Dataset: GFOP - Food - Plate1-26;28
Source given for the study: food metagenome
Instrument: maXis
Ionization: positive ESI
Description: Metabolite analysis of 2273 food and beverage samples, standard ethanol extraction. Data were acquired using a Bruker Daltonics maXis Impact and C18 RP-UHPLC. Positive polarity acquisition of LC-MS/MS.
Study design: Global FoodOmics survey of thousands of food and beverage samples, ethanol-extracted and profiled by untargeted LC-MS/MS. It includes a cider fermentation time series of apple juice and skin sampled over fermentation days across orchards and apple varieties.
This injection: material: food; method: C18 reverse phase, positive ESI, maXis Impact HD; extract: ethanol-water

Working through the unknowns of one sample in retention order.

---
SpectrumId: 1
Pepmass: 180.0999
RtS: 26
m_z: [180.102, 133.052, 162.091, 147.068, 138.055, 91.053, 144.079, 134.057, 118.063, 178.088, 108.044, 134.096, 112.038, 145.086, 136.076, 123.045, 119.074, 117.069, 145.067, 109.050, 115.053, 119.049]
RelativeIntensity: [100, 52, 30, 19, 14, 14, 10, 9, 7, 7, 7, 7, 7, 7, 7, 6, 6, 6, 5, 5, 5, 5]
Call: C10H14NO2+; most likely C10H13NO2 as [M+H]+. No structure assigned. Estimated probability 0.82.
Assigned peaks: 180.102 = precursor; 162.091 = C10H12NO+ (H2O lost); 147.068 = C9H9NO+•; 138.055 = C7H8NO2+ (C3H6 lost); 136.076 = C8H10NO+ (C2H4O lost); 134.096 = C9H12N+ (CH2O2 lost); 133.052 = C8H7NO+•; 119.074 = C8H9N+•; 119.049 = C8H7O+ (C2H7NO lost); 117.069 = C9H9+ (CH5NO2 lost); 112.038 = C5H6NO2+ (C5H8 lost); 108.044 = C6H6NO+ (C4H8O lost)

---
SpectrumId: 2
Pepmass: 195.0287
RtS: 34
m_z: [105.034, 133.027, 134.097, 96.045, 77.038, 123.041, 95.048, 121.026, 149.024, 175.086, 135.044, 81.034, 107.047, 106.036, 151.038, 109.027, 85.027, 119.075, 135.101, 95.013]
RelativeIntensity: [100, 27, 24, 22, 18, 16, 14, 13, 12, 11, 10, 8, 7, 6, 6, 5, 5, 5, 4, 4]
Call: Candidate ion formulas, none certain: C9H7O5+, score 0.53. The first would be C9H6O5 as [M+H]+. Assuming C9H7O5+: peaks explained: 149.024 C8H5O3+, 105.034 C7H5O+, 95.048 C6H7O+, 81.034 C5H5O+, 77.038 C6H5+.

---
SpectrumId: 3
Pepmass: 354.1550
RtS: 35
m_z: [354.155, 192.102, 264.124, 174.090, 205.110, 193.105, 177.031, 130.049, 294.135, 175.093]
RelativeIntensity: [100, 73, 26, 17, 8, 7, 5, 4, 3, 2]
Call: C17H24NO7+; most likely C17H23NO7 as [M+H]+. No structure assigned. Estimated probability 0.70.
Assigned peaks: 354.155 = precursor; 264.124 = C14H18NO4+ (C3H6O3 lost); 205.110 = C12H15NO2+•; 192.102 = C11H14NO2+; 130.049 = C5H8NO3+

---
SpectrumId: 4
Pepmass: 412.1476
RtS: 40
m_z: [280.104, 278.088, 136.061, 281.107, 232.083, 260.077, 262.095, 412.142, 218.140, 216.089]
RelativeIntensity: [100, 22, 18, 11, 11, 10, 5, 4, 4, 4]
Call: C16H22N5O8+; most likely C16H21N5O8 as [M+H]+. No structure assigned. Estimated probability 0.89.
Structure candidates for C16H21N5O8 [M+H]+, most likely first: O=C(O)CCCC(Nc1ncnc2c1ncn2C1OC(CO)C(O)C1O)C(=O)O (in silico), p=0.16; CC1(C(=O)[O-])Nc2c3ncn(C4OC(CO)C(O)C4O)c3nc[n+]2C(C)(O)C1O, p=0.08; not listed, p=0.76
Assigned peaks: 280.104 = C11H14N5O4+; 278.088 = C11H12N5O4+; 232.083 = C10H10N5O2+; 218.140 = C11H16N5+

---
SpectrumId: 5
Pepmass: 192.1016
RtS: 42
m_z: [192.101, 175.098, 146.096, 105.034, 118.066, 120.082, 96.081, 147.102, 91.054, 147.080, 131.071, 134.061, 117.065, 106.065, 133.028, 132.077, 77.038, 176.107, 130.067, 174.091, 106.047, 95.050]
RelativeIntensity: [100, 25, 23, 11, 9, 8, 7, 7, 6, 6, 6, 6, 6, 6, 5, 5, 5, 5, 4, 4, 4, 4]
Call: Tentative composition C11H14NO2+. Estimated probability 0.76.
Assigned peaks: 192.101 = precursor; 174.091 = C11H12NO+ (H2O lost); 147.080 = C10H11O+ (CH3NO lost); 146.096 = C10H12N+ (CH2O2 lost); 134.061 = C8H8NO+ (C3H6O lost); 133.028 = C8H5O2+ (C3H9N lost); 120.082 = C8H10N+ (C3H4O2 lost); 118.066 = C8H8N+ (C3H6O2 lost); 106.065 = C7H8N+ (C4H6O2 lost); 105.034 = C7H5O+ (C4H9NO lost); 96.081 = C6H10N+ (C5H4O2 lost); 95.050 = C6H7O+ (C5H7NO lost); 91.054 = C7H7+; 77.038 = C6H5+

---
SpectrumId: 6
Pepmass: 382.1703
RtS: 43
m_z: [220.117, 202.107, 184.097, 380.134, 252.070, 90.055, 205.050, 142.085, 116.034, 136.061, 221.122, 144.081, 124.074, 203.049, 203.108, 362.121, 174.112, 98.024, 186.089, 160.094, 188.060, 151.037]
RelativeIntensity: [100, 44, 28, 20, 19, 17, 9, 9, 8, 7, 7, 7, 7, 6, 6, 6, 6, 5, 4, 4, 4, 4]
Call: Ion formula C15H28NO10+; adduct and structure open.

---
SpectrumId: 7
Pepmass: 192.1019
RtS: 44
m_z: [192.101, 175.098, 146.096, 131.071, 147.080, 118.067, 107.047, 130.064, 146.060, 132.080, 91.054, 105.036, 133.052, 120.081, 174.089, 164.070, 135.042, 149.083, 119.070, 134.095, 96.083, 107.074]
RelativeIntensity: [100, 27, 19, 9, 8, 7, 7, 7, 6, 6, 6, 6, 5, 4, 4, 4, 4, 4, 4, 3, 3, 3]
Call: Tentative composition C11H14NO2+. A better scan would help confirm this.

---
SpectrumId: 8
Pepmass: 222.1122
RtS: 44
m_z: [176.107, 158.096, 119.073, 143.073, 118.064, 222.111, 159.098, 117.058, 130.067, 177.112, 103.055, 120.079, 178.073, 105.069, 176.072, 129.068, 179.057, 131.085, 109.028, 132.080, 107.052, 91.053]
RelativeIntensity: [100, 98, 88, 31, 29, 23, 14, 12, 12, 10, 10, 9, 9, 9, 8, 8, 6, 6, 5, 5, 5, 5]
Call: [M+H]+ of C12H15NO3; best candidate, uncertain: 2-(2-oxopropylamino)-3-phenylpropanoic acid, CC(=O)CNC(Cc1ccccc1)C(=O)O. A better scan would help confirm this. Estimated probability 0.64.
Structure candidates for C12H15NO3 [M+H]+, most likely first: 2-(2-oxopropylamino)-3-phenylpropanoic acid, CC(=O)CNC(Cc1ccccc1)C(=O)O, p=0.64; not listed, p=0.36
Assigned peaks: 222.111 = precursor; 176.107 = C11H14NO+ (CH2O2 lost); 158.096 = C11H12N+ (CH2O2 + H2O lost); 143.073 = C10H9N+•; 131.085 = C10H11+ (C2H5NO3 lost); 119.073 = C8H9N+•; 118.064 = C8H8N+; 117.058 = C8H7N+•; 109.028 = C6H5O2+; 105.069 = C8H9+; 103.055 = C8H7+; 91.053 = C7H7+
